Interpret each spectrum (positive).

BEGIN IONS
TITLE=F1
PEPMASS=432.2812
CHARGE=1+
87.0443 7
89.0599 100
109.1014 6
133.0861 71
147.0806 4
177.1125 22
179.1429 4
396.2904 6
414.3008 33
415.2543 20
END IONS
Likely Nonaethylene glycol, OCCOCCOCCOCCOCCOCCOCCOCCOCCO or a close isomer (C18H38O10, [M+NH4]+). tR 672 s.
Peak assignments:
  87.0443 C4H7O2+
  89.0599 C4H9O2+
  109.1014 C8H13+
  415.2543 C18H39O10+ (NH3 lost)
Possible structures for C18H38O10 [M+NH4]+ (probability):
  Nonaethylene glycol, OCCOCCOCCOCCOCCOCCOCCOCCOCCO (0.42)
  something else (0.58)

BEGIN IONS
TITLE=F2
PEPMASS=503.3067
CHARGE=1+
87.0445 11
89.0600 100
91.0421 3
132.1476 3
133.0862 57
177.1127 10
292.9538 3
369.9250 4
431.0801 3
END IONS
Likely undecaethylene glycol, OCCOCCOCCOCCOCCOCCOCCOCCOCCOCCOCCO or a close isomer (C22H46O12, [M+H]+). tR 816 s.
Peak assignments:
  87.0445 C4H7O2+
  89.0600 C4H9O2+
Possible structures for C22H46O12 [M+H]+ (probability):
  undecaethylene glycol, OCCOCCOCCOCCOCCOCCOCCOCCOCCOCCOCCO (0.43)
  something else (0.57)

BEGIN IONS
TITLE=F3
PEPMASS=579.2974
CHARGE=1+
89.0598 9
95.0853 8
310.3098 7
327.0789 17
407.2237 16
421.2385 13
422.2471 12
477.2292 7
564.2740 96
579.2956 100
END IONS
Ion C35H39N4O4+, likely [M+H]+ of C35H38N4O4; structure open. A better scan would help confirm this. tR 747 s.
Peak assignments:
  95.0853 C7H11+
  477.2292 C30H29N4O2+ (C5H10O2 lost)
  564.2740 C34H36N4O4+•
  579.2956 C35H39N4O4+ precursor
Possible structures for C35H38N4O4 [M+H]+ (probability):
  C=Cc1c2[nH]c(c1C)C=C1NC(=C3c4[nH]c(c(C)c4C(=O)C3C(=O)OC)C=c3[nH]c(c(C)c3CC)=C2)C(CCC=O)C1C (0.21)
  C=Cc1c2[nH]c(c1C)C=C1NC(=C3c4[nH]c(c(C)c4C(=O)C3C(=O)OC)C=c3[nH]c(c(C=O)c3CC)=C2)C(CCC)C1C (0.06)
  C=C1C(=O)c2c(C)c3cc4nc(cc5nc(cc6[nH]c(c1c2[nH]3)C(CCC(=O)OC)C6C)C(C)=C5COC)C(C)=C4CC (0.05)
  something else (0.68)

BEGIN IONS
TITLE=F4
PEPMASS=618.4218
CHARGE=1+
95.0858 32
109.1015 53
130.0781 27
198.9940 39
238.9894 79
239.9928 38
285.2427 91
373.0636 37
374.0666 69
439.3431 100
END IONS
Best ion formula, uncertain: C32H60NO10+. tR 688 s.
Peak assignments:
  95.0858 C7H11+
  109.1015 C8H13+
  130.0781 C10H10+•
  285.2427 C17H33O3+
  439.3431 C26H47O5+ (C6H13NO5 lost)

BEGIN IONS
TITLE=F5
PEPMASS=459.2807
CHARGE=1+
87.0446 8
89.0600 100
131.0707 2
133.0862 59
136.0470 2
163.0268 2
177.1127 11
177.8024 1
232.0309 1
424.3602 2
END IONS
Likely decaethylene glycol, OCCOCCOCCOCCOCCOCCOCCOCCOCCOCCO or a close isomer (C20H42O11, [M+H]+). tR 883 s.
Peak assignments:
  87.0446 C4H7O2+
  89.0600 C4H9O2+
Possible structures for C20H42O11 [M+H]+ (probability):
  decaethylene glycol, OCCOCCOCCOCCOCCOCCOCCOCCOCCOCCO (0.46)
  something else (0.54)

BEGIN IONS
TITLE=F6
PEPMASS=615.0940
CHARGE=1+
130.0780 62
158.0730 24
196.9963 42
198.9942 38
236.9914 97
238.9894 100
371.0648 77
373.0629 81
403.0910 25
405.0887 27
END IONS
No formula scored well. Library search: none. tR 689 s.

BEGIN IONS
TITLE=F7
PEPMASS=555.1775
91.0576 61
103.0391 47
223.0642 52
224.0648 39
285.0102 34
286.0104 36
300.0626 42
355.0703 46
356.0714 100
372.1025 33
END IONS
Small ions: 103.0391 C4H7O3+. No formula scored well. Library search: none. tR 673 s.

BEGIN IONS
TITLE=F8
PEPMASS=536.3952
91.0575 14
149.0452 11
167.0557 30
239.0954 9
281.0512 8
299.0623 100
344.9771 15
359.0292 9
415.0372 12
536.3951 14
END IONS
Likely siloxane background ion. tR 729 s.

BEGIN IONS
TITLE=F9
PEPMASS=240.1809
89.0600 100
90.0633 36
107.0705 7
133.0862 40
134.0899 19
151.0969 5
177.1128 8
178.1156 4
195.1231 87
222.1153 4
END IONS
[M+NH4]+ of C10H22O5; best candidate, uncertain: 3,6,9,12-Tetraoxatetradecan-1-ol, CCOCCOCCOCCOCCO. tR 836 s.
Peak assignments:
  89.0600 C4H9O2+ (C6H17NO3 lost)
  107.0705 C4H11O3+ (C6H15NO2 lost)
  151.0969 C6H15O4+ (C4H11NO lost)
  195.1231 C8H19O5+ (C2H7N lost)
Possible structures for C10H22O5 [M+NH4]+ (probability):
  3,6,9,12-Tetraoxatetradecan-1-ol, CCOCCOCCOCCOCCO (0.54)
  something else (0.46)

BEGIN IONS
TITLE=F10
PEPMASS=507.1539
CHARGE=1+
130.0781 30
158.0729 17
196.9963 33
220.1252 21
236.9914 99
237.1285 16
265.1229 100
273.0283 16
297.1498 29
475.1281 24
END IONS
Probably not a sample metabolite as such: calcium adduct ion, CaC15H35N2O12S+. tR 670 s.

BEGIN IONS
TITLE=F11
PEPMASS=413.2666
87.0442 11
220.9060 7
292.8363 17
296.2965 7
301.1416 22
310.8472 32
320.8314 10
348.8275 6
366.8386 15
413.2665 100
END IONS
Ion formula C24H38NaO4+; adduct and structure open. A better scan would help confirm this. tR 787 s.

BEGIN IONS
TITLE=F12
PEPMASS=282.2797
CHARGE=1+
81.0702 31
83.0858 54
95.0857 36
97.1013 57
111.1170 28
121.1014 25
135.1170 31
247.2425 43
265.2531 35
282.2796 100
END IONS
Tentatively the lipid FA 18:1 amide (C18H35NO, [M+H]+). tR 675 s.
Peak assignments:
  81.0702 C6H9+
  83.0858 C6H11+ (C12H25NO lost)
  95.0857 C7H11+ (C11H25NO lost)
  97.1013 C7H13+ (C11H23NO lost)
  111.1170 C8H15+ (C10H21NO lost)
  121.1014 C9H13+ (C9H23NO lost)
  135.1170 C10H15+ (C8H21NO lost)
  247.2425 C18H31+ (H2O + NH3 lost)
  265.2531 C18H33O+ (NH3 lost)
  282.2796 C18H36NO+ precursor

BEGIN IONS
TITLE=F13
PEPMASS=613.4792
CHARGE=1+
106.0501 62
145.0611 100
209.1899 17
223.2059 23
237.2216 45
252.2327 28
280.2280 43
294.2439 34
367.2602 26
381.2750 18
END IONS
Ion C34H65N2O7+, likely [M+H]+ of C34H64N2O7; structure open. tR 771 s.
Peak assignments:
  106.0501 C3H8NO3+
  145.0611 C5H9N2O3+
  209.1899 C14H25O+
  223.2059 C15H27O+
  237.2216 C16H29O+
  252.2327 C16H30NO+
  280.2280 C17H30NO2+
  294.2439 C18H32NO2+
  367.2602 C20H35N2O4+
  381.2750 C21H37N2O4+
Possible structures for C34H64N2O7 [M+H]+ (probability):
  CCCCCCCCCCCCCC(=O)OC(CCCCCCC)CCCCCCC(=O)NCC(=O)NC(CO)C(=O)O (0.07)
  CCCCCCCCCCCCC(=O)OC(CCCCCCCC)CCCCCCC(=O)NCC(=O)NC(CO)C(=O)O (0.03)
  CC(C)CCCCCCCCCCC(=O)OC(CCCCCCCCCC(C)C)CC(=O)NCC(=O)NC(CO)C(=O)O (in silico) (0.03)
  something else (0.87)

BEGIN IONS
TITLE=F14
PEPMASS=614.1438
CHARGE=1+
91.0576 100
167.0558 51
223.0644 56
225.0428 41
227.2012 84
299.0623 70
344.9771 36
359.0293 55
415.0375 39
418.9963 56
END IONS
Likely siloxane background ion. tR 691 s.

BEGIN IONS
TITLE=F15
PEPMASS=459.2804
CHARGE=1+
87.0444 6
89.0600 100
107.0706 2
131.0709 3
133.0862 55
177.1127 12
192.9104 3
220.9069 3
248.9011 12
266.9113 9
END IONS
Likely decaethylene glycol, OCCOCCOCCOCCOCCOCCOCCOCCOCCOCCO or a close isomer (C20H42O11, [M+H]+). Class: Organooxygen compounds. tR 799 s.
Peak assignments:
  87.0444 C4H7O2+
  89.0600 C4H9O2+
Possible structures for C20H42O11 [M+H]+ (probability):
  decaethylene glycol, OCCOCCOCCOCCOCCOCCOCCOCCOCCOCCO (0.45)
  something else (0.55)

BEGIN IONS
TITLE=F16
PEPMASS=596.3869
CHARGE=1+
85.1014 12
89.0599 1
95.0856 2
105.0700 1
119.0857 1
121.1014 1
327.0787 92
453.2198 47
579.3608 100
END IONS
Ion C36H55NO4P+, likely [M+NH4]+ of C36H51O4P; structure open. tR 719 s.
Peak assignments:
  85.1014 C6H13+
  327.0787 C18H16O4P+
  453.2198 C27H34O4P+ (C9H21N lost)
  579.3608 C36H52O4P+ (NH3 lost)

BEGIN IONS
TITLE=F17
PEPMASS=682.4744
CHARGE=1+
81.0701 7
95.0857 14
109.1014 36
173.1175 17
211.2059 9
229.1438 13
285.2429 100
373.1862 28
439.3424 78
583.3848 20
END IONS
Small ions: 173.1175 C9H17O3+, 109.1014 C8H13+, 95.0857 C7H11+, 81.0701 C6H9+. No formula scored well. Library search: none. tR 668 s.

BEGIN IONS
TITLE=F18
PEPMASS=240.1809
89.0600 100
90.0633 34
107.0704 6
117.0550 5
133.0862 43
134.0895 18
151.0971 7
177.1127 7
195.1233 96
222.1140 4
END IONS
[M+NH4]+ of C10H22O5; best candidate, uncertain: 3,6,9,12-Tetraoxatetradecan-1-ol, CCOCCOCCOCCOCCO. tR 858 s.
Peak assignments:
  89.0600 C4H9O2+ (C6H17NO3 lost)
  107.0704 C4H11O3+ (C6H15NO2 lost)
  117.0550 C5H9O3+ (C5H17NO2 lost)
  151.0971 C6H15O4+ (C4H11NO lost)
  195.1233 C8H19O5+ (C2H7N lost)
Possible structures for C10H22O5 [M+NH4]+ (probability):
  3,6,9,12-Tetraoxatetradecan-1-ol, CCOCCOCCOCCOCCO (0.54)
  something else (0.46)

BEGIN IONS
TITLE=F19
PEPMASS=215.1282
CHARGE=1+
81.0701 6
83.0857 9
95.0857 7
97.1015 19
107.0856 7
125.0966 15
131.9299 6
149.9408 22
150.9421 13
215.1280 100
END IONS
Ion formula C11H19O4+; adduct and structure open. Another ion of the same compound would help confirm this. tR 810 s.
Peak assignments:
  81.0701 C6H9+ (C5H10O4 lost)
  83.0857 C6H11+ (C5H8O4 lost)
  95.0857 C7H11+ (C4H8O4 lost)
  97.1015 C7H13+ (C4H6O4 lost)
  107.0856 C8H11+ (C3H8O4 lost)
  125.0966 C8H13O+ (C3H6O3 lost)
  215.1280 C11H19O4+ precursor

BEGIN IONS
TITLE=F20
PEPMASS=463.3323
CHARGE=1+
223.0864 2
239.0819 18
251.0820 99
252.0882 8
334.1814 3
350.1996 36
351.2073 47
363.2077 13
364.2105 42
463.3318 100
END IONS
[M+H]+ of C30H42N2O2; a weak lead is 1,4-bis(octylamino)anthracene-9,10-dione, CCCCCCCCNc1ccc(NCCCCCCCC)c2c1C(=O)c1ccccc1C2=O or something close to it. Class: Anthracenes. tR 720 s.
Peak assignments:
  239.0819 C14H11N2O2+
  251.0820 C15H11N2O2+
  350.1996 C22H26N2O2+•
  351.2073 C22H27N2O2+ (C8H16 lost)
  363.2077 C23H27N2O2+ (C7H16 lost)
  463.3318 C30H43N2O2+ precursor
Possible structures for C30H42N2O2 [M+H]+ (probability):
  1,4-bis(octylamino)anthracene-9,10-dione, CCCCCCCCNc1ccc(NCCCCCCCC)c2c1C(=O)c1ccccc1C2=O (0.26)
  1,4-bis(2-ethylhexylamino)anthracene-9,10-dione, CCCCC(CC)CNc1ccc(NCC(CC)CCCC)c2c1C(=O)c1ccccc1C2=O (0.26)
  something else (0.48)

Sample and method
Source given for the study: environmental samples
Acquired on: Q Exactive
Preparation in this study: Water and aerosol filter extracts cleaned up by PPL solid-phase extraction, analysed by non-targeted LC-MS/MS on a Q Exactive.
Material: coastal water dissolved organic matter (PPL extract)
Study: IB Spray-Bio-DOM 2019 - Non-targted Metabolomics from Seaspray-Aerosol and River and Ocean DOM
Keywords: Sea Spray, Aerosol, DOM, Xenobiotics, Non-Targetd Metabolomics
